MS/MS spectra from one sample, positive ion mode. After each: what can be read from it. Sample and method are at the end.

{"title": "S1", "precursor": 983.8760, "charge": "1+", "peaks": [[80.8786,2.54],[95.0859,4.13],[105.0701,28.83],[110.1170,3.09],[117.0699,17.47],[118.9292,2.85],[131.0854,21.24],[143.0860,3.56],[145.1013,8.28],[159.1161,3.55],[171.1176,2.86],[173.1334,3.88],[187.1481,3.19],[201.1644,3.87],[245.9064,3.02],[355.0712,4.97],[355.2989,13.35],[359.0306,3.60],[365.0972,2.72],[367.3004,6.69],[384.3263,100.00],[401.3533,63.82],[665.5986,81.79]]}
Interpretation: Low-mass fragments fit 145.1013 C11H13+, 131.0854 C10H11+, 117.0699 C9H9+, 105.0701 C8H9+. RT = 726 s

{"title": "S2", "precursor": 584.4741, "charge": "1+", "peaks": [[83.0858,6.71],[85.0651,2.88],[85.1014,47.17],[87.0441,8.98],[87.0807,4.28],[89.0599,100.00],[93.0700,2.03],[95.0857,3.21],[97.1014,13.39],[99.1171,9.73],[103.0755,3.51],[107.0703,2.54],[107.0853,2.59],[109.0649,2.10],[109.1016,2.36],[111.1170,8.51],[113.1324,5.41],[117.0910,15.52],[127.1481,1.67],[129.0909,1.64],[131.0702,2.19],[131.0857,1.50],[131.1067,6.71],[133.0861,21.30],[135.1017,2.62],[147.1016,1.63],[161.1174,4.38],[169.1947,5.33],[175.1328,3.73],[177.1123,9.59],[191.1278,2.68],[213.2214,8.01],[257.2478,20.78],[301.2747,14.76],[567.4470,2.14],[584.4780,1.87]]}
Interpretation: Tentatively CCCCCCCCOCCOCCOCCOCCOCCOCCOCCOCCOCCCCCC or a related isomer (C30H62O9, [M+NH4]+). RT = 670 s

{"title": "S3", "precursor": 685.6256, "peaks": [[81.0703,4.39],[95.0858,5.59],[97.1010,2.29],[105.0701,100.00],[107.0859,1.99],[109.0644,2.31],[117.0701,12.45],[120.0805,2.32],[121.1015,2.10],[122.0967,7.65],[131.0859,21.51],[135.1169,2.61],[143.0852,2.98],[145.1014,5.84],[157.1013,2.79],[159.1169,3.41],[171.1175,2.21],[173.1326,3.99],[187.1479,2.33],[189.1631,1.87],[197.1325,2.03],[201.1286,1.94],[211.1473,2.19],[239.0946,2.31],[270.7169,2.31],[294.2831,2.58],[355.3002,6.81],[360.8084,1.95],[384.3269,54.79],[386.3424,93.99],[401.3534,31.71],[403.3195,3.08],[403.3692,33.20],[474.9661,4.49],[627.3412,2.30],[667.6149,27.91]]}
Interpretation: Neutral losses: H2O to 667.6149. Ion C44H81N2O3+, likely [M+H]+ of C44H80N2O3; structure open. Class: Fatty Acyls. RT = 696 s.
Chance of each structure for C44H80N2O3 [M+H]+: 0.30 CCCCCCCCCCCCCCCCCC(=O)NCc1cccc(CNC(=O)CCCCCCCCCCC(O)CCCCCC)c1; 0.70 other

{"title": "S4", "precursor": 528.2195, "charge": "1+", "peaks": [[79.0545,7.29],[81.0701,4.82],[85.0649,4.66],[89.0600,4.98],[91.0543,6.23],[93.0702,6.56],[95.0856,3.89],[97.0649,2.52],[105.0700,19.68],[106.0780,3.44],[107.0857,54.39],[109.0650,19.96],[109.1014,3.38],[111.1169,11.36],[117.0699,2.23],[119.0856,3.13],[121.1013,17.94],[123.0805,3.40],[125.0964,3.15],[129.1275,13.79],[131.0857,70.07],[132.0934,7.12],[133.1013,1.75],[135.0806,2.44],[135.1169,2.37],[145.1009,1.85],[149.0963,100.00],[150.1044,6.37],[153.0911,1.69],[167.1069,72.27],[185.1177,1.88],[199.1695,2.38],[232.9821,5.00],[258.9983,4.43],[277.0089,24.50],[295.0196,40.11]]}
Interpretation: Low-mass fragments fit 167.1069 C10H15O2+, 149.0963 C10H13O+, 131.0857 C10H11+, 129.1275 C8H17O+, 121.1013 C9H13+, 109.0650 C7H9O+, 107.0857 C8H11+, 105.0700 C8H9+. Tentative formulas, best first: C23H34N3O11+ (97% of fragment height). The first would be C23H33N3O11 as [M+H]+. RT = 677 s

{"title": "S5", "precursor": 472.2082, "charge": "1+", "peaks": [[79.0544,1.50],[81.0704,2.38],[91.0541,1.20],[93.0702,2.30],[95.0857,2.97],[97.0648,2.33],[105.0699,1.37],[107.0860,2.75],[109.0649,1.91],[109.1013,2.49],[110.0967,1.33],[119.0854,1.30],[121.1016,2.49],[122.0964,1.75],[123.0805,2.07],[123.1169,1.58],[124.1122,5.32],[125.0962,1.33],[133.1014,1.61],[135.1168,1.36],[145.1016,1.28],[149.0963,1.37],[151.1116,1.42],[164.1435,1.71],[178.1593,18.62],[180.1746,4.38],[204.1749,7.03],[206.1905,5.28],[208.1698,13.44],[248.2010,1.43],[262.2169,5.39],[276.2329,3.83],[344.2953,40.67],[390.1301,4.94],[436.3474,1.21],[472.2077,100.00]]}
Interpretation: Low-mass fragments fit 124.1122 C8H14N+, 121.1016 C9H13+, 109.1013 C8H13+, 107.0860 C8H11+, 97.0648 C6H9O+, 95.0857 C7H11+, 93.0702 C7H9+, 81.0704 C6H9+. RT = 594 s

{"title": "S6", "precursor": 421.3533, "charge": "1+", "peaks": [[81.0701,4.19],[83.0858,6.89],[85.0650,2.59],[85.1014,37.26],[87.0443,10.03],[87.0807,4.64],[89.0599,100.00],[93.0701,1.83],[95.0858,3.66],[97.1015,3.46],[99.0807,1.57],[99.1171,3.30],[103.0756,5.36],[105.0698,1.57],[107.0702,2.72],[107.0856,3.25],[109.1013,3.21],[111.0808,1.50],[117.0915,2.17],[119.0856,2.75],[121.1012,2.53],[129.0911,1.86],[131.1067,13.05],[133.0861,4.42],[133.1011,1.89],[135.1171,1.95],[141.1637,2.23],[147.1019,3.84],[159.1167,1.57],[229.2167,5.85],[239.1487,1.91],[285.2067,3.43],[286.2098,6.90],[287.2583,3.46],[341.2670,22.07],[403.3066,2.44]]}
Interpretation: Ion C23H49O6+, likely [M+H]+ of C23H48O6; structure open. Class: Organooxygen compounds. RT = 661 s

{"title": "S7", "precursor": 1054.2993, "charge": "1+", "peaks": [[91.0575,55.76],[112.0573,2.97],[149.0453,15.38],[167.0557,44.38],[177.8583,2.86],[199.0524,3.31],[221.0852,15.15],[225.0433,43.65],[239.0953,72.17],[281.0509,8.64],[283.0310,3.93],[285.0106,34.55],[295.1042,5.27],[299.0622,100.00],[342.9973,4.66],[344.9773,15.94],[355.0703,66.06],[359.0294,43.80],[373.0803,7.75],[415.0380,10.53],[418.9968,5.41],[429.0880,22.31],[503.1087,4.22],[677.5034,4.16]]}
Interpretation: Likely siloxane background ion. RT = 688 s

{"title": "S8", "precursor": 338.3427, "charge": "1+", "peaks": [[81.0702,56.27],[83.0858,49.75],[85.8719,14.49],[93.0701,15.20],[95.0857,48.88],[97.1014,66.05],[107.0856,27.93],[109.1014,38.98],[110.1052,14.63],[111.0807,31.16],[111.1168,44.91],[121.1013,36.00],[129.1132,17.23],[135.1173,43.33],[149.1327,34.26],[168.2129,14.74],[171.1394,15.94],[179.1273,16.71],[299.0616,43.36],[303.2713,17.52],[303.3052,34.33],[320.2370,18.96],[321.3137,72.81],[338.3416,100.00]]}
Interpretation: Neutral losses: H2O + NH3 to 303.3052. Fragments: 97.1014 C7H13+, 83.0858 C6H11+, 81.0702 C6H9+. Ion formula C22H44NO+; adduct and structure open. RT = 692 s

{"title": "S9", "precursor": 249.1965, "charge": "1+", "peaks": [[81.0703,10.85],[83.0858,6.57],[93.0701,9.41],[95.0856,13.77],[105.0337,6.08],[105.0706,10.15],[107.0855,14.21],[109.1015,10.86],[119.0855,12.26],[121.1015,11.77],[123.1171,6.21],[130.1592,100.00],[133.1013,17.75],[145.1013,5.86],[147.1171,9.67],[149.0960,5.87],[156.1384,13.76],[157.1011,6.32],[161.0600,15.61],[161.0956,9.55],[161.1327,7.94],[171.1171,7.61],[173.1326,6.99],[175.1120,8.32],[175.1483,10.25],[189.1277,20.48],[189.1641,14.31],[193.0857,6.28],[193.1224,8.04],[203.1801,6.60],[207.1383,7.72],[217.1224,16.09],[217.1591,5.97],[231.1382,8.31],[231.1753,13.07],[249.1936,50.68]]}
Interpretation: Low-mass fragments fit 156.1384 C9H18NO+, 133.1013 C10H13+, 130.1592 C8H20N+, 121.1015 C9H13+, 119.0855 C9H11+, 109.1015 C8H13+, 107.0855 C8H11+, 95.0856 C7H11+. Tentative formulas, best first: C15H25N2O+ (77% of fragment height). RT = 606 s

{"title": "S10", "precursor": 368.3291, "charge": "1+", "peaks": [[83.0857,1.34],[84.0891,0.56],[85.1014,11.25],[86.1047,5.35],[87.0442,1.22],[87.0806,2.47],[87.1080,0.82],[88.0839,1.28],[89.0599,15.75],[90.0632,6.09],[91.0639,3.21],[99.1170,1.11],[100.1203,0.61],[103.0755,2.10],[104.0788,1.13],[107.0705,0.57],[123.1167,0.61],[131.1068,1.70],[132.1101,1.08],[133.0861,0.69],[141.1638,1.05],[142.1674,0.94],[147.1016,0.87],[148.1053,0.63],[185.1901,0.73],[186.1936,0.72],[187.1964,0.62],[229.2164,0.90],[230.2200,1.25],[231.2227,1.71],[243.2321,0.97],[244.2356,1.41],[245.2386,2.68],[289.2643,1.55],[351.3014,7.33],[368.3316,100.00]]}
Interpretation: Neutral losses: NH3 to 351.3014. Best ion formula, uncertain: C19H44NO5+. What was isolated is the M+2 isotope of that ion. RT = 637 s

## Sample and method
Source given for the study: environmental samples
Acquired on: Q Exactive
Study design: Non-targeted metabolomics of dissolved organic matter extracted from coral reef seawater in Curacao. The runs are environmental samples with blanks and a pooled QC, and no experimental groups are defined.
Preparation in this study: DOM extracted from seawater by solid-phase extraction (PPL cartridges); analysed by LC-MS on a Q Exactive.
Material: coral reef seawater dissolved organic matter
Extract: solid-phase extraction (PPL)
Method: Q Exactive LC-MS
Setting: coral reef
Project: DOM - Curacao Coral Reef
Repository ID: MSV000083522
